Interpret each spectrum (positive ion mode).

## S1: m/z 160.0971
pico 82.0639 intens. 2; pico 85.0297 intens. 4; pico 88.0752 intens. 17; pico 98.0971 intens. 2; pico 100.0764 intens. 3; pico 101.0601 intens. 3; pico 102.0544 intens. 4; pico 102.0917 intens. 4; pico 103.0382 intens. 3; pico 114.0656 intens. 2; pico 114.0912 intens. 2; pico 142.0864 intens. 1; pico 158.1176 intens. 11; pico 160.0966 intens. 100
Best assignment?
Likely formula C7H13NO3 ([M+H]+, ion C7H14NO3+). RT = 0.3 min.
Peak assignments: 82.0639 = C5H8N+ | 85.0297 = C4H5O2+ | 88.0752 = C4H10NO+ | 98.0971 = C6H12N+ | 100.0764 = C5H10NO+ | 101.0601 = C5H9O2+ | 102.0544 = C4H8NO2+ | 102.0917 = C5H12NO+ | 103.0382 = C4H7O3+ | 114.0912 = C6H12NO+ | 142.0864 = C7H12NO2+ | 160.0966 = precursor

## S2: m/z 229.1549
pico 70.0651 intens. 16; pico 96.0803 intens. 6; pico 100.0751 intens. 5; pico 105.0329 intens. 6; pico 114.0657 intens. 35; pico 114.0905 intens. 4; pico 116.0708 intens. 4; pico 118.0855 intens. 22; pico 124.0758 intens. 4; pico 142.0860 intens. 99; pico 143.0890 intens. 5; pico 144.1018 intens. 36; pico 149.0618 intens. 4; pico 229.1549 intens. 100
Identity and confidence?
Tentatively Tmap, CC(C(=O)N1CCCC1C(=O)[O-])[N+](C)(C)C (C11H21N2O3, [M]+). A better scan would help confirm this. RT = 0.3 min.
Possible structures (probability): Tmap, CC(C(=O)N1CCCC1C(=O)[O-])[N+](C)(C)C as [M]+ 0.59 | C[N+](C)(C)CCC(=O)N1CCCC1C(=O)O as [M]+ (in silico) 0.03 | something else 0.38
Peak assignments: 70.0651 = C4H8N+ | 96.0803 = C6H10N+ | 100.0751 = C5H10NO+ | 105.0329 = C7H5O+ | 118.0855 = C5H12NO2+ | 142.0860 = C7H12NO2+ | 144.1018 = C7H14NO2+ | 229.1549 = precursor

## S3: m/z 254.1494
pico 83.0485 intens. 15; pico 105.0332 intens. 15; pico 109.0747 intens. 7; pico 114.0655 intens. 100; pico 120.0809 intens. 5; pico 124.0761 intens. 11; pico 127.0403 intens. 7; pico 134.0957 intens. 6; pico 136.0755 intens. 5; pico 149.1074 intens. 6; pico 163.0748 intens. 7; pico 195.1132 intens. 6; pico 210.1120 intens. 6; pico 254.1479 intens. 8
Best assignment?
Likely formula C12H19N3O3 ([M+H]+, ion C12H20N3O3+). A better scan would help confirm this. RT = 0.5 min.
Possible structures for C12H19N3O3 [M+H]+ (probability): CCCCC(=O)NC(Cc1cncn1C)C(=O)O (in silico) 0.12 | CC(C)CC(=O)NC(Cc1cncn1C)C(=O)O (in silico) 0.05 | something else 0.83
Peak assignments: 83.0485 = C5H7O+ | 105.0332 = C7H5O+ | 109.0747 = C6H9N2+ | 114.0655 = C4H8N3O+ | 120.0809 = C8H10N+ | 124.0761 = C7H10NO+ | 127.0403 = C6H7O3+ | 134.0957 = C9H12N+ | 136.0755 = C8H10NO+ | 149.1074 = C9H13N2+ | 163.0748 = C10H11O2+ | 195.1132 = C10H15N2O2+ | 210.1120 = C11H16NO3+ | 254.1479 = precursor

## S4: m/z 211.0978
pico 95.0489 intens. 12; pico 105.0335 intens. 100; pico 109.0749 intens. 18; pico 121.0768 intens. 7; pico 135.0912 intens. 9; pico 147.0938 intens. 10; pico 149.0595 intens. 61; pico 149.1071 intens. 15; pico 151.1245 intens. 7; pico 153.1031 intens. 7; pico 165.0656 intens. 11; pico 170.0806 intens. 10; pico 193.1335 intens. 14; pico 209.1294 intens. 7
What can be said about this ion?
Tentative composition C11H15O4+. RT = 0.5 min.
Possible structures for C11H14O4 [M+H]+ (probability): 2-(2-Hydroxyethoxy)ethyl benzoate, O=C(OCCOCCO)c1ccccc1 0.38 | something else 0.62
Peak assignments: 95.0489 = C6H7O+ | 105.0335 = C7H5O+ | 149.0595 = C9H9O2+

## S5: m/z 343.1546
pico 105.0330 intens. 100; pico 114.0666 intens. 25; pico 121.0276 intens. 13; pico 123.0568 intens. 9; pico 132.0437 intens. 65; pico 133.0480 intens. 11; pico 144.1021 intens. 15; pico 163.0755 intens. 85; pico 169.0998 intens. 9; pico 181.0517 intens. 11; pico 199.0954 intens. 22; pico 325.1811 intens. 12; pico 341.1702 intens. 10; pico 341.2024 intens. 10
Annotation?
[M+H]+ of C20H22O5; a weak lead is Di(propylene glycol) dibenzoate, CC(COCC(C)OC(=O)c1ccccc1)OC(=O)c1ccccc1 or something close to it. RT = 0.7 min.
Possible structures for C20H22O5 [M+H]+ (probability): Di(propylene glycol) dibenzoate, CC(COCC(C)OC(=O)c1ccccc1)OC(=O)c1ccccc1 0.43 | 2-(2-benzoyloxypropoxy)propyl benzoate, CC(COC(=O)c1ccccc1)OCC(C)OC(=O)c1ccccc1 0.24 | 3-(3-benzoyloxypropoxy)propyl benzoate, O=C(OCCCOCCCOC(=O)c1ccccc1)c1ccccc1 0.12 | 3-(2-benzoyloxypropoxy)propyl benzoate, CC(COCCCOC(=O)c1ccccc1)OC(=O)c1ccccc1 0.05 | something else 0.16
Peak assignments: 105.0330 = C7H5O+ | 121.0276 = C7H5O2+ | 163.0755 = C10H11O2+ | 169.0998 = C13H13+ | 181.0517 = C9H9O4+ | 199.0954 = C10H15O4+

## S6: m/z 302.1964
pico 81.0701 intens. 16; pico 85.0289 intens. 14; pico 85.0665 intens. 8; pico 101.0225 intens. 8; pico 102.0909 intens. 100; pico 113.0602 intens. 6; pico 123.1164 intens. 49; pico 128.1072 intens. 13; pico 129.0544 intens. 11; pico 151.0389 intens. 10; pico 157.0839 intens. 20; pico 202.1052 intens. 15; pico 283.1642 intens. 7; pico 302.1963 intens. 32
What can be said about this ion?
Tentative composition C15H28NO5+. RT = 0.7 min.
Possible structures for C15H27NO5 [M+H]+ (probability): CC1(C)CC(OC(=O)CCC(=O)O)CC(C)(C)N1CCO 0.19 | CCON1C(C)(C)CC(OC(=O)CCC(=O)O)CC1(C)C 0.05 | something else 0.76
Peak assignments: 81.0701 = C6H9+ | 85.0289 = C4H5O2+ | 85.0665 = C5H9O+ | 101.0225 = C4H5O3+ | 102.0909 = C5H12NO+ | 113.0602 = C6H9O2+ | 123.1164 = C9H15+ | 128.1072 = C7H14NO+ | 129.0544 = C6H9O3+ | 151.0389 = C8H7O3+ | 302.1963 = precursor

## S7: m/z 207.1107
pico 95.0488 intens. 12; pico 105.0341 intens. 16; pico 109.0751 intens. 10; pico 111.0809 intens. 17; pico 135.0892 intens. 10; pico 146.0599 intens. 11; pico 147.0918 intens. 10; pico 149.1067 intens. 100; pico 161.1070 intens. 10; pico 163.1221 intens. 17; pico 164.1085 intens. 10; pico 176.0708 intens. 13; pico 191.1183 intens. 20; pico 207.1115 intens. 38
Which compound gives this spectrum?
Likely formula C11H14N2O2 ([M+H]+, ion C11H15N2O2+). RT = 0.7 min.
Peak assignments: 95.0488 = C6H7O+ | 105.0341 = C7H5O+ | 109.0751 = C6H9N2+ | 111.0809 = C7H11O+ | 146.0599 = C9H8NO+ | 147.0918 = C9H11N2+ | 149.1067 = C9H13N2+ | 161.1070 = C10H13N2+ | 163.1221 = C10H15N2+ | 164.1085 = C10H14NO+ | 176.0708 = C10H10NO2+ | 207.1115 = precursor

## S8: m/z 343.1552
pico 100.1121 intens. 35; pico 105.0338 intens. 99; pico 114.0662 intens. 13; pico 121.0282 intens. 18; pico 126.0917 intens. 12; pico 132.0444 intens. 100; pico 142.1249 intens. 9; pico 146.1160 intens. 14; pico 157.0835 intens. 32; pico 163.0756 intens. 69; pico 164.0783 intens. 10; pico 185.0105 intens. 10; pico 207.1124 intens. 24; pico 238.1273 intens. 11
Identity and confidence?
Ion formula C20H23O5+; adduct and structure open. A better scan would help confirm this. Some main peaks are unassigned, so the spectrum may be mixed. RT = 0.8 min

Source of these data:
Sample origin: Homo sapiens
Instrument: impact
Sample metadata: method: C18 RP-UHPLC, positive mode, Bruker Maxis Impact; material: Stool
Project: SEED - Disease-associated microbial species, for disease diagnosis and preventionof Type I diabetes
